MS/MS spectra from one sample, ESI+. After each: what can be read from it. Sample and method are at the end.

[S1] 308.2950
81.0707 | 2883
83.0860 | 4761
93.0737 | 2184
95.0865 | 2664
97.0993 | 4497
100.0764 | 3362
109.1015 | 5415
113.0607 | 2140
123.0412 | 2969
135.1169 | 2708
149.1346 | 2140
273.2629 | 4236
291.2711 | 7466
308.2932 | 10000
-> Neutral losses: NH3 to 291.2711. Formula candidates: C20H38NO+ 0.65. If right, neutral C20H37NO, [M+H]+. If C20H38NO+: main product ions: 291.2711 C20H35O+, 135.1169 C10H15+, 109.1015 C8H13+, 100.0764 C5H10NO+, 95.0865 C7H11+, 83.0860 C6H11+, 81.0707 C6H9+. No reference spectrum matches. tR 644 s.

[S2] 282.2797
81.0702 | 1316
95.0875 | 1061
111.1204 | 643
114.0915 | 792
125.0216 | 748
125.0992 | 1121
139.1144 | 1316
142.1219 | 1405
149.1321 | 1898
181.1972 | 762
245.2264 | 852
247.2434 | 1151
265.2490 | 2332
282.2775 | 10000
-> Neutral losses: H2O + NH3 to 247.2434. Fragments with one fitting formula: 81.0702 C6H9+. Formula: undetermined. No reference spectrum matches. tR 648 s.

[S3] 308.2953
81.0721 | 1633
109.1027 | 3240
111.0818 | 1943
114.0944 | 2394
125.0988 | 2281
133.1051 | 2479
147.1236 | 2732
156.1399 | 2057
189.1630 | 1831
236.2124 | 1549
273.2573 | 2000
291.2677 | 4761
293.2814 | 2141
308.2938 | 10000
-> Formula: undetermined. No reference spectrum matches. tR 638 s.

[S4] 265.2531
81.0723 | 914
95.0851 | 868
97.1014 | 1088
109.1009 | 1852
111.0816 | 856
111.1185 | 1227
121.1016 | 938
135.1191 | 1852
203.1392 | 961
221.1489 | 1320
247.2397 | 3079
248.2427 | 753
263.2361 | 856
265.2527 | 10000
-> Fragments with one fitting formula: 121.1016 C9H13+, 111.0816 C7H11O+, 97.1014 C7H13+. Formula: undetermined. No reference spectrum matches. tR 628 s.

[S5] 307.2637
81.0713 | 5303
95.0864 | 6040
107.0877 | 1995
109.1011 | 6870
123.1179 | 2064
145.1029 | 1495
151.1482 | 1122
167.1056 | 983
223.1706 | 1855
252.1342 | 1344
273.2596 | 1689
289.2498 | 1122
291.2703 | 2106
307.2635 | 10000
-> Composition C20H35O2+; not identified further. A better scan would help confirm this. tR 641 s.
Peak assignments: 81.0713 C6H9+; 95.0864 C7H11+; 109.1011 C8H13+; 123.1179 C9H15+; 145.1029 C11H13+; 151.1482 C11H19+; 223.1706 C14H23O2+ (C6H12 lost); 307.2635 precursor

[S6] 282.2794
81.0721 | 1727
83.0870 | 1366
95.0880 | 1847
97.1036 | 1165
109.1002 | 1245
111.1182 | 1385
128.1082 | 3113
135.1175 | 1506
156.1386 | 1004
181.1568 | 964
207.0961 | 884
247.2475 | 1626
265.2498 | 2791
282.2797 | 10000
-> Likely the lipid FA 18:1 amide (C18H35NO, [M+H]+). tR 647 s.

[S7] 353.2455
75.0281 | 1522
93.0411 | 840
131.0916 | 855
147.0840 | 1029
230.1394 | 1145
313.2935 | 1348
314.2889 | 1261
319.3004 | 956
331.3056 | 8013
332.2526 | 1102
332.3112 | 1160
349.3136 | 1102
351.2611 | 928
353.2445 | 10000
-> Formula: undetermined. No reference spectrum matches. tR 631 s.

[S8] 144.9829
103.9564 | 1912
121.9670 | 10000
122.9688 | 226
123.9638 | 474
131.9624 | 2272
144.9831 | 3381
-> Ion formula probably C5H2N2NaS+. The call may need more than this one scan. Much of the strong signal is not assigned to this ion. tR 631 s.

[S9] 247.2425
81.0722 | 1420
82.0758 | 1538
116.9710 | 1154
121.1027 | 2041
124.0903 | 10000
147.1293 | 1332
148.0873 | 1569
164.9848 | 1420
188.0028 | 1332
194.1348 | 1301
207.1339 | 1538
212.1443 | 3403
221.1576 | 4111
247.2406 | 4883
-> Ion formula probably C18H31+. A better scan would help confirm this. Much of the strong signal is not assigned to this ion. tR 628 s.

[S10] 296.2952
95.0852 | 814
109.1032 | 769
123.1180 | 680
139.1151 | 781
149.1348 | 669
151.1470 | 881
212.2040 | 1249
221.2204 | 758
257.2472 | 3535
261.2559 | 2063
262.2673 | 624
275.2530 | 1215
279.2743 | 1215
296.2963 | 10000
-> Ion formula probably C19H38NO+. A better scan would help confirm this. tR 644 s.

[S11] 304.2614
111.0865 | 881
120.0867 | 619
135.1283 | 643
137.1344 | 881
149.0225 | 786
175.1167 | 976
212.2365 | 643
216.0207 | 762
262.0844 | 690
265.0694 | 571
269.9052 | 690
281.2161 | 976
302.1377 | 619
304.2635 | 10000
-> Ion formula probably C18H35NNaO+. This ion alone may not settle the call. tR 630 s.

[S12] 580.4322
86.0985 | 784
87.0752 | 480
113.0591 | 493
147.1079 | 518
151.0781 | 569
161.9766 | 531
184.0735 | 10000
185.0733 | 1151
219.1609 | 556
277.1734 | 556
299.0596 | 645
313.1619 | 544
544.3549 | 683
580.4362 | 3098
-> Tentatively the lipid PC O-22:0 (C30H62NO7P, [M+H]+). tR 647 s.
Peak assignments: 184.0735 C5H15NO4P+; 219.1609 C11H23O4+; 580.4362 precursor

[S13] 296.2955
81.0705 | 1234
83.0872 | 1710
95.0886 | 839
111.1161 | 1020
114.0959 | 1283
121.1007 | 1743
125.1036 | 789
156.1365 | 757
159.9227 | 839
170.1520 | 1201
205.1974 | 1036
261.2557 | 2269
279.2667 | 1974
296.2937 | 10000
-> Fragments with one fitting formula: 81.0705 C6H9+. Formula: undetermined. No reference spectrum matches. tR 642 s.

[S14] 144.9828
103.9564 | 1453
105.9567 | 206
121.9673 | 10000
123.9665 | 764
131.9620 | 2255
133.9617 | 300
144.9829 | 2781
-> Ion formula probably C5H2N2NaS+. The call may need more than this one scan. Much of the strong signal is not assigned to this ion. tR 630 s.

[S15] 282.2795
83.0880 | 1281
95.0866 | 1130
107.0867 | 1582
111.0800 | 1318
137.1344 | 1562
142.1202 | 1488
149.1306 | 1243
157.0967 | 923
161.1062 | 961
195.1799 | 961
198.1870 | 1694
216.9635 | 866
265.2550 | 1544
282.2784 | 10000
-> Neutral losses: NH3 to 265.2550. Fragments with one fitting formula: 95.0866 C7H11+. Formula: undetermined. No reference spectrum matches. tR 653 s.

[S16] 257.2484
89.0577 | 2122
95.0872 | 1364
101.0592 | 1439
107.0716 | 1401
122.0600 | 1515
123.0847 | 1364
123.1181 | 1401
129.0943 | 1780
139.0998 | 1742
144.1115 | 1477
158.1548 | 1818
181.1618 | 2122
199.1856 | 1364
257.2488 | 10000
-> Ion formula probably C16H33O2+. A better scan would help confirm this. Much of the strong signal is not assigned to this ion. tR 644 s.

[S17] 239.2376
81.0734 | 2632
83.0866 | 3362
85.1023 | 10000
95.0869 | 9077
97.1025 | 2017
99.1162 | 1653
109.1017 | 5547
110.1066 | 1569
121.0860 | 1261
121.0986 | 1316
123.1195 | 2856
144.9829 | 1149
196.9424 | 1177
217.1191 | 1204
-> C16H31O+; most likely C16H30O as [M+H]+. No structure assigned. A better scan would help confirm this. tR 648 s.
Peak assignments: 83.0866 C6H11+; 85.1023 C6H13+; 95.0869 C7H11+; 97.1025 C7H13+; 109.1017 C8H13+

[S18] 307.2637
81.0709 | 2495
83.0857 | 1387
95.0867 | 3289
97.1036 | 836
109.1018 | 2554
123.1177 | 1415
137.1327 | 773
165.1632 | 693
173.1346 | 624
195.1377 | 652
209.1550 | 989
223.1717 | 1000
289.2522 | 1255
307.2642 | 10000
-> C20H35O2+; most likely C20H34O2 as [M+H]+. No structure assigned. tR 642 s.
Peak assignments: 81.0709 C6H9+; 83.0857 C6H11+; 95.0867 C7H11+; 109.1018 C8H13+; 123.1177 C9H15+; 137.1327 C10H17+; 209.1550 C13H21O2+ (C7H14 lost); 307.2642 precursor

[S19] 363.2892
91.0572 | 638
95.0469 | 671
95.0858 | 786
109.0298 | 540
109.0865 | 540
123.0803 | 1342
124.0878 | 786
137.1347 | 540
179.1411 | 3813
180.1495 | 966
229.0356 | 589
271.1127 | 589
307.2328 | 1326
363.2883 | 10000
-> Fragments with one fitting formula: 124.0878 C6H10N3+, 95.0858 C7H11+. Formula: undetermined. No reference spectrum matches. tR 637 s.

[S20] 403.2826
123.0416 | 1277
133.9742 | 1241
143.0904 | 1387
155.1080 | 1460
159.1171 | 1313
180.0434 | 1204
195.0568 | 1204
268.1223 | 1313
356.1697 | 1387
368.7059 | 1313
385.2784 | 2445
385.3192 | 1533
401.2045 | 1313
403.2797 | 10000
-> Fragments with one fitting formula: 159.1171 C12H15+, 155.1080 C9H15O2+. Formula: undetermined. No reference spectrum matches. tR 637 s.

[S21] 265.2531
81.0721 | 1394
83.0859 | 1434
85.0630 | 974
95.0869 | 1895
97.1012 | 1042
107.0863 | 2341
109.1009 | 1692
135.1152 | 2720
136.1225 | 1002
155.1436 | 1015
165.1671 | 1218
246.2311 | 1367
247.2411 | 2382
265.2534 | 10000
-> Composition C18H33O+; not identified further. tR 627 s.

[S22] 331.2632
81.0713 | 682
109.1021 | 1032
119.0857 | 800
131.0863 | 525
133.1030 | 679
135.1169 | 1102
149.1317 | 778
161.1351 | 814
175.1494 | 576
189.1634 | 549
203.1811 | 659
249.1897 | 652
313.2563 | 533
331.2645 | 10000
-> Tentatively the lipid FA 22:5 (C22H34O2, [M+H]+). tR 631 s.
Peak assignments: 81.0713 C6H9+; 109.1021 C8H13+; 119.0857 C9H11+; 131.0863 C10H11+; 135.1169 C10H15+; 175.1494 C13H19+; 203.1811 C15H23+; 331.2645 precursor

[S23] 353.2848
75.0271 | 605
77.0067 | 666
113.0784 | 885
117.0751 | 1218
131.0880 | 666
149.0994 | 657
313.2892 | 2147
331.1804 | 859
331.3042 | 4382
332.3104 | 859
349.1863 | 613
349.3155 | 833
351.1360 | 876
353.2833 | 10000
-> Formula: undetermined. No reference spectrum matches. tR 651 s.

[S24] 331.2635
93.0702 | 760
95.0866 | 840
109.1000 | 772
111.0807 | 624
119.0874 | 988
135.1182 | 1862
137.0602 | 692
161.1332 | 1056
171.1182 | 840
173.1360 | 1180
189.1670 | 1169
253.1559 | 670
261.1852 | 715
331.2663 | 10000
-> Composition C22H35O2+; not identified further. tR 632 s.

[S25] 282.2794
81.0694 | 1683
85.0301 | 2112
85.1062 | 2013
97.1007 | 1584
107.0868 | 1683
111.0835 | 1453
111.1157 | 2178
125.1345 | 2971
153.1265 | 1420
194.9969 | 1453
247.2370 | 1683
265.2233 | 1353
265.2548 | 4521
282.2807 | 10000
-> Tentatively the lipid FA 18:1 amide (C18H35NO, [M+H]+). tR 654 s.

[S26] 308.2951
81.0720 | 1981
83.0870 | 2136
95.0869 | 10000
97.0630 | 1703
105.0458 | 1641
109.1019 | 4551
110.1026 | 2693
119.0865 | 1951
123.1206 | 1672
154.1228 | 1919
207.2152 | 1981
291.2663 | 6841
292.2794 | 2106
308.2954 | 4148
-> Likely the lipid FA 20:2 amide (C20H37NO, [M+H]+). tR 640 s.

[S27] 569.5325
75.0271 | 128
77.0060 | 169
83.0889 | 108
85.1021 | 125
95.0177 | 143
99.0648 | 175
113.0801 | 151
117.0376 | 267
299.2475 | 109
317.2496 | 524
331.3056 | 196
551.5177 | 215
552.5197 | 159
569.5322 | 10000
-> Fragments with one fitting formula: 85.1021 C6H13+. Formula: undetermined. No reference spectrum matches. tR 650 s.

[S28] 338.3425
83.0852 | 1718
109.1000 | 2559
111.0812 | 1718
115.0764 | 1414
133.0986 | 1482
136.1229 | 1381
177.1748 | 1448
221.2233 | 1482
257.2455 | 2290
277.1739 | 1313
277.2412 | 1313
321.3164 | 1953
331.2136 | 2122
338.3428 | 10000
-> Ion formula probably C22H44NO+. A better scan would help confirm this. tR 645 s.

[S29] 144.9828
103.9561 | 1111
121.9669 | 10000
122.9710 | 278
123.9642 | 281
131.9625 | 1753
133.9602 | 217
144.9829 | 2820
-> Ion formula probably C5H2N2NaS+. The call may need more than this one scan. Much of the strong signal is not assigned to this ion. tR 628 s.

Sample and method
Source: Mus musculus
Mass spectrometer: maXis 4G
Preparation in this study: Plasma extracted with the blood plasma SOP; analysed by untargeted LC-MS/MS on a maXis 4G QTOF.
Sample metadata: group: germ-free mouse
Study: Nobel twin study blood plasma
Repository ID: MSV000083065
